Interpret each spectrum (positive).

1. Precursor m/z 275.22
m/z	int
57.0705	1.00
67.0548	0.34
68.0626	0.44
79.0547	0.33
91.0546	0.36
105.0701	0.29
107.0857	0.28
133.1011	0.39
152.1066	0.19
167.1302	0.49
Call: A weak lead: FA 14:5 amide of isobutylamine, C18H27NO, [M+H]+. The selected precursor is its M+1 isotope peak. RT 5.8 min.

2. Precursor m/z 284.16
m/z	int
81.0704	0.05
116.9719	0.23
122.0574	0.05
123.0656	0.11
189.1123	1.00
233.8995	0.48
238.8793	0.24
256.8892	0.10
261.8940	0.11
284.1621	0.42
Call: Fragments with one fitting formula: 123.0656 C4H11O4+, 81.0704 C6H9+. RT 5.8 min.

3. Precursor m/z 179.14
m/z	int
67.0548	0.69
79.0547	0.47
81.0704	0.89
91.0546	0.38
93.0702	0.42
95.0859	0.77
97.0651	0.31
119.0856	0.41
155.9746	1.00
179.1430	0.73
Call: Fragments with one fitting formula: 119.0856 C9H11+. RT 5.9 min.

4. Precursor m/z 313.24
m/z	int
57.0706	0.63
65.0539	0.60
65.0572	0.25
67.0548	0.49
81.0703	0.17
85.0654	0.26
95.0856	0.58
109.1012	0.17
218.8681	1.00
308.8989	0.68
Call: Fragments with one fitting formula: 109.1012 C8H13+, 95.0856 C7H11+, 85.0654 C5H9O+, 81.0703 C6H9+, 67.0548 C5H7+. RT 5.9 min.

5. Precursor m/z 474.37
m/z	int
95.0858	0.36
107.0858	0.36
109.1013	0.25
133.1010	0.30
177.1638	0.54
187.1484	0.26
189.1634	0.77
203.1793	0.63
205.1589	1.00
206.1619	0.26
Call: Fragments with one fitting formula: 109.1013 C8H13+, 107.0858 C8H11+, 95.0858 C7H11+. RT 5.9 min.

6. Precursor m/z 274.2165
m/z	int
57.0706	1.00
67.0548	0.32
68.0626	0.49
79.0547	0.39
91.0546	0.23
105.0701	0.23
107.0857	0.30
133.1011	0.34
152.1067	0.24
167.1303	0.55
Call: Fragments with one fitting formula: 152.1067 C9H14NO+, 107.0857 C8H11+, 105.0701 C8H9+, 91.0546 C7H7+, 79.0547 C6H7+, 67.0548 C5H7+. Commonly read as 91.0546 (benzyl or tropylium), though other structures fit. RT 5.8 min.

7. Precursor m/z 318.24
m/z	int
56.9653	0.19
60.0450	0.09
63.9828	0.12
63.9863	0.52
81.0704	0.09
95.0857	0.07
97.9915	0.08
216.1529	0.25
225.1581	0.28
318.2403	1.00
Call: Fragments with one fitting formula: 95.0857 C7H11+, 81.0704 C6H9+, 60.0450 C2H6NO+. RT 5.9 min.

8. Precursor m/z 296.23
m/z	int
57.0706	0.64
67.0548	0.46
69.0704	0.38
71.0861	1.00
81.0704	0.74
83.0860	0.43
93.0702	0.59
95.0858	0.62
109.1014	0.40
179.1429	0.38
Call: Composition C18H31O3+; not identified further. The selected precursor is its M+1 isotope peak. RT 5.9 min.

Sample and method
Sample origin: Euphorbiaceae
Instrument: Q-Exactive Plus
Preparation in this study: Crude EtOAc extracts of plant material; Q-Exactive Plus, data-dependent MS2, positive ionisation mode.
Material: plant crude extract
Setting: New Caledonia
Extract: ethyl acetate
Method: Q-Exactive Plus, ddMS2, positive mode
Dataset: New Caledonian Euphorbiaceae part1
Tags: euphorbiaceae, new-caledonia
Accession: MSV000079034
